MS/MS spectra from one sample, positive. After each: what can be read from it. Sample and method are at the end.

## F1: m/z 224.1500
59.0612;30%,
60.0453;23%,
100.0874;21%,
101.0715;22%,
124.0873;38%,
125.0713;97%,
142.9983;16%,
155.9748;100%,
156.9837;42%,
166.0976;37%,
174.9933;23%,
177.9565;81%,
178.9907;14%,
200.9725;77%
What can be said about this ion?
By mass alone: 166.0976 C8H12N3O+, 124.0873 C6H10N3+, 101.0715 C4H9N2O+, 60.0453 C2H6NO+, 59.0612 C2H7N2+. No confident formula. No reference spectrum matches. Elutes at 1227 s.

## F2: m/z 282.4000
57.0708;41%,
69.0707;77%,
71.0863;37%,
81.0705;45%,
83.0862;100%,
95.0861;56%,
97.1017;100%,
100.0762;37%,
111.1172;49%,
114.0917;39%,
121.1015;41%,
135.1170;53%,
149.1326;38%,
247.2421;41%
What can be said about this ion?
By mass alone: 81.0705 C6H9+, 71.0863 C5H11+, 69.0707 C5H9+, 57.0708 C4H9+. No confident formula. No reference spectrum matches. Elutes at 1229 s.

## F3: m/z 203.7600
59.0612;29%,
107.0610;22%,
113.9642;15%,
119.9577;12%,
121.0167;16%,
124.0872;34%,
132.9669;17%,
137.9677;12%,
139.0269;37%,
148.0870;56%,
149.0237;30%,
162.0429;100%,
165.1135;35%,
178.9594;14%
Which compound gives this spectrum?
No confident formula. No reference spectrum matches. Elutes at 1230 s.

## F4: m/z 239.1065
57.0707;1% "C4H9+",
69.0707;1% "C5H9+",
88.0763;4% "C4H10NO+",
89.0604;9% "C4H9O2+",
112.0999;2%,
131.1181;19% "C6H15N2O+",
132.9908;3%,
133.0860;2%,
152.0376;2% "C4H10NO3S+ (loss of C4H9NO)",
169.9905;1%,
172.9774;3%,
190.9878;2%,
191.9722;4%,
239.1060;100% "C8H19N2O4S+ precursor"
Which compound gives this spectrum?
Tentatively 4-(2-Hydroxyethyl)-1-piperazineethanesulfonic acid, O=S(=O)(O)CCN1CCN(CCO)CC1 (C8H18N2O4S, [M+H]+). (p = 0.58). Elutes at 1230 s.
Possible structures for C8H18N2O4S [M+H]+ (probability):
  58% 4-(2-Hydroxyethyl)-1-piperazineethanesulfonic acid, O=S(=O)(O)CCN1CCN(CCO)CC1
  42% something else

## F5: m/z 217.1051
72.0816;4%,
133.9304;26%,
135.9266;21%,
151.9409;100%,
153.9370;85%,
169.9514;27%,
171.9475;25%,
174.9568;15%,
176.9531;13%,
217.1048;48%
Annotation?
Likely inorganic or metal-containing ion. (p = 0.80). Elutes at 1230 s.

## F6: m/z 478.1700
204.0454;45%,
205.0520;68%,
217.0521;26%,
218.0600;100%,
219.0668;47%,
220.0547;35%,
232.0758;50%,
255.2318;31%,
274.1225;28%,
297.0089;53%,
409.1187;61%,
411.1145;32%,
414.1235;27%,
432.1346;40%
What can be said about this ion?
No confident formula. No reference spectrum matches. Elutes at 1230 s.

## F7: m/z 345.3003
57.0708;34% "C4H9+",
67.0550;9% "C5H7+",
69.0707;17% "C5H9+",
71.0864;27% "C5H11+",
81.0706;26% "C6H9+",
83.0863;31% "C6H11+",
85.1018;16% "C6H13+",
89.0604;100%,
95.0862;40% "C7H11+",
97.1018;25% "C7H13+",
109.1016;26% "C8H13+",
123.1172;15% "C9H15+",
133.0862;43%,
240.2321;20%
Best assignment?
Likely the lipid MG 17:0 (C20H40O4, [M+H]+). (p = 0.80). Elutes at 1230 s.

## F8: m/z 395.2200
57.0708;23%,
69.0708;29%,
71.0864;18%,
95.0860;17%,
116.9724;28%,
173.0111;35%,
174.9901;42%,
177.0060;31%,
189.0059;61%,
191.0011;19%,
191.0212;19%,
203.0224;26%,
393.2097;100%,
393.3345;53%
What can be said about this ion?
By mass alone: 95.0860 C7H11+, 71.0864 C5H11+, 69.0708 C5H9+, 57.0708 C4H9+. No confident formula. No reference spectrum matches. Elutes at 1232 s.

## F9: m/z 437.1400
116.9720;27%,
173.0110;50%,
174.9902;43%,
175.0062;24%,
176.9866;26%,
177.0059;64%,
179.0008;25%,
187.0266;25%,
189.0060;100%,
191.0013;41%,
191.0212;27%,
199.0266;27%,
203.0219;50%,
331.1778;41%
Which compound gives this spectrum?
No confident formula. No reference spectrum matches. Elutes at 1233 s.

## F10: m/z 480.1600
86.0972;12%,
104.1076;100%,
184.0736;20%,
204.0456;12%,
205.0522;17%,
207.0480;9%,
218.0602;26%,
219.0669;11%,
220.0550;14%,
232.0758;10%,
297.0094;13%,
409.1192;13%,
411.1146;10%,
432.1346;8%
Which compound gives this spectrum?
By mass alone: 104.1076 C5H14NO+, 86.0972 C5H12N+. Commonly read as 104.1076 (choline), though other structures fit. No confident formula. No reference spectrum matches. Elutes at 1233 s.

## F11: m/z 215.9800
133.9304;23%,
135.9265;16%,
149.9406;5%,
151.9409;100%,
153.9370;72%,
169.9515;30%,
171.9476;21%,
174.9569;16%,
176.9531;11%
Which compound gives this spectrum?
Likely inorganic or metal-containing ion. (p = 0.80). Elutes at 1233 s.

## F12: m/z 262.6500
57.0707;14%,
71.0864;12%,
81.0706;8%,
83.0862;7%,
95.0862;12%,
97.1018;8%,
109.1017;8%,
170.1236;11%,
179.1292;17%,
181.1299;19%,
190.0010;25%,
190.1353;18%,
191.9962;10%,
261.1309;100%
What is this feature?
By mass alone: 57.0707 C4H9+. No confident formula. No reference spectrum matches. Elutes at 1233 s.

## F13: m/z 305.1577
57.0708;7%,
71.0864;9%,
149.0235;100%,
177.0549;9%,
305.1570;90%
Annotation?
Ranked ion formulas (unconfirmed): C12H26NaO7+, score 0.53. If right, neutral C12H26O7, [M+Na]+. Assuming C12H26NaO7+: main product ions: 71.0864 C5H11+, 57.0708 C4H9+. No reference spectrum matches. Elutes at 1234 s.

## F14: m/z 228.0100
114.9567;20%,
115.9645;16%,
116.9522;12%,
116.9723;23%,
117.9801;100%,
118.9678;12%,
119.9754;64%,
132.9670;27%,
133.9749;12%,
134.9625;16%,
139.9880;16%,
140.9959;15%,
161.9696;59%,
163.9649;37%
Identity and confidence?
Likely inorganic or metal-containing ion. (p = 0.80). Elutes at 1235 s.

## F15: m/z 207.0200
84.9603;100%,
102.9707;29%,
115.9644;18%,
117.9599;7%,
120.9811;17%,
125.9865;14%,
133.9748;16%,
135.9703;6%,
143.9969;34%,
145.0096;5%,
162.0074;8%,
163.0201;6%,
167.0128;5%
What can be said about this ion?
Probably not a sample metabolite as such: calcium adduct ion, CaC8H9NO3+. (p = 0.66). Elutes at 1235 s.

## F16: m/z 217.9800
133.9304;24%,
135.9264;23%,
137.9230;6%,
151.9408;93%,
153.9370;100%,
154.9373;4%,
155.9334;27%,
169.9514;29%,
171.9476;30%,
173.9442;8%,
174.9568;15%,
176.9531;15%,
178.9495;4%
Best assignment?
Likely inorganic or metal-containing ion. (p = 0.65). Elutes at 1235 s.

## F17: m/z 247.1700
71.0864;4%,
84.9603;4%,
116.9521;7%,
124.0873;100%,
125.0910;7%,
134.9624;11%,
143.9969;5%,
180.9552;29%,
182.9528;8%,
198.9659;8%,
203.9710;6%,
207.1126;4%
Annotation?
Best ion formula, uncertain: C16H23O2+. Elutes at 1235 s.

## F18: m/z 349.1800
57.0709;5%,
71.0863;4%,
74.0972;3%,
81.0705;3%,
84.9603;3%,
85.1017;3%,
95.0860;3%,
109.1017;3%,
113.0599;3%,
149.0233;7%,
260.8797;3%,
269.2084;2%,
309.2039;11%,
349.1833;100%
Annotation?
By mass alone: 109.1017 C8H13+, 95.0860 C7H11+, 85.1017 C6H13+, 81.0705 C6H9+, 74.0972 C4H12N+, 71.0863 C5H11+, 57.0709 C4H9+. No confident formula. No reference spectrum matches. Elutes at 1235 s.

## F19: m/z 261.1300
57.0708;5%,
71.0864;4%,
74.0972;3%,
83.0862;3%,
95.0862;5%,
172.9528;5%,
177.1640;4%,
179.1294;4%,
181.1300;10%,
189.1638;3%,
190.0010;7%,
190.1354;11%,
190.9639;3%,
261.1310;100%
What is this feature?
By mass alone: 95.0862 C7H11+, 83.0862 C6H11+, 71.0864 C5H11+, 57.0708 C4H9+. No confident formula. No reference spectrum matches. Elutes at 1237 s.

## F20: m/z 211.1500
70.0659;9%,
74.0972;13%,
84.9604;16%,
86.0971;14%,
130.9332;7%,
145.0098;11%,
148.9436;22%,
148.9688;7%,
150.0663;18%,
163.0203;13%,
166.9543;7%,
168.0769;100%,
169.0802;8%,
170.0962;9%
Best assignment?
By mass alone: 74.0972 C4H12N+. No confident formula. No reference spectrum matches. Elutes at 1238 s.

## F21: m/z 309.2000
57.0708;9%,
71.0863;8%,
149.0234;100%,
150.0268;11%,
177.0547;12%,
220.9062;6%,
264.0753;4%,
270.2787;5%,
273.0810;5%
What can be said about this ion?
By mass alone: 71.0863 C5H11+, 57.0708 C4H9+. No confident formula. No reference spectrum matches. Elutes at 1238 s.

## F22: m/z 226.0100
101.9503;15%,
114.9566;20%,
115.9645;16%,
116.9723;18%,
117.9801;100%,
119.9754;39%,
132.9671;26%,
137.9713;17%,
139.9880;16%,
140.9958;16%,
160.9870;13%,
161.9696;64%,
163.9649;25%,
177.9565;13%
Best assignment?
Likely inorganic or metal-containing ion. (p = 0.80). Elutes at 1239 s.

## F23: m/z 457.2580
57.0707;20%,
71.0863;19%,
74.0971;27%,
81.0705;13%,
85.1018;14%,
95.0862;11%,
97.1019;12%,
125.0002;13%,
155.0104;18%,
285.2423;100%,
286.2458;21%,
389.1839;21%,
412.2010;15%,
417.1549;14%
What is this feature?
Precursor loses C2H7N to 412.2010. By mass alone: 97.1019 C7H13+, 95.0862 C7H11+, 85.1018 C6H13+, 81.0705 C6H9+, 74.0971 C4H12N+, 71.0863 C5H11+, 57.0707 C4H9+. No confident formula. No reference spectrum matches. Elutes at 1242 s.

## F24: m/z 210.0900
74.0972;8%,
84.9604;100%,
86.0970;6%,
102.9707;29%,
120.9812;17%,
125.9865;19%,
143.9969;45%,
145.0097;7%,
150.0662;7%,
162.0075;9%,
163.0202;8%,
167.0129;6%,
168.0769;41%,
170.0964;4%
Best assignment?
By mass alone: 86.0970 C5H12N+, 74.0972 C4H12N+. No confident formula. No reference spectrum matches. Elutes at 1242 s.

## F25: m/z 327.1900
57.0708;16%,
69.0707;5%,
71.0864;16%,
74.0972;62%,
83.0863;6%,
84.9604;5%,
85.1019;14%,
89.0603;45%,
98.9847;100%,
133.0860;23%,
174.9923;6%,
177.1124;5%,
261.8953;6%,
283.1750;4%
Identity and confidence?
By mass alone: 89.0603 C4H9O2+, 85.1019 C6H13+, 83.0863 C6H11+, 74.0972 C4H12N+, 71.0864 C5H11+, 57.0708 C4H9+. Commonly read as 89.0603 (polyethylene glycol unit), though other structures fit. No confident formula. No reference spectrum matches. Elutes at 1245 s.

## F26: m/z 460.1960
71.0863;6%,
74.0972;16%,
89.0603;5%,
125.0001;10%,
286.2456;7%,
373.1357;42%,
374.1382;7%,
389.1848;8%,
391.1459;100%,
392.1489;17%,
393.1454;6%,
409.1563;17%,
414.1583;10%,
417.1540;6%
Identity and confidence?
By mass alone: 89.0603 C4H9O2+, 74.0972 C4H12N+, 71.0863 C5H11+. No confident formula. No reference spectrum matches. Elutes at 1245 s.

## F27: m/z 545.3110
57.0343;7% "C3H5O+",
57.0708;39% "C4H9+",
71.0864;49% "C5H11+",
74.0971;21%,
75.0448;71% "C3H7O2+",
81.0343;18% "C5H5O+",
85.1017;35% "C6H13+",
87.0451;6% "C4H7O2+",
89.0605;7% "C4H9O2+",
98.9847;100% "H4O4P+",
109.0290;29% "C6H5O2+",
125.0000;24% "C2H6O4P+",
127.0390;20% "C6H7O3+",
150.9534;4%
Identity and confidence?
Tentatively the lipid LPI O-15:0 (C24H49O11P, [M+H]+). (p = 0.77). Elutes at 1246 s.

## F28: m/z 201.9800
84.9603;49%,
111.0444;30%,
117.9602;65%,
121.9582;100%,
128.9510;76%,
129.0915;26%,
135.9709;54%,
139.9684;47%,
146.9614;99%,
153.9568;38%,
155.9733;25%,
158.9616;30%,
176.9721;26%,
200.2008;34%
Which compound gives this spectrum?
Likely inorganic or metal-containing ion. (p = 0.65). Elutes at 1249 s.

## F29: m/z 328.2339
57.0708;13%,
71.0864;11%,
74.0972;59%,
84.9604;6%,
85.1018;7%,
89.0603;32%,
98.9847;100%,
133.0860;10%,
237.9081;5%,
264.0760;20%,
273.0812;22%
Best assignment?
Best ion formula, uncertain: C14H34NO7+. Much of the strong signal is not assigned to this ion. Elutes at 1250 s.

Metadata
Organism: Theonella swinhoei
Instrument: Q Exactive
Strain: yellow chemotype
Title: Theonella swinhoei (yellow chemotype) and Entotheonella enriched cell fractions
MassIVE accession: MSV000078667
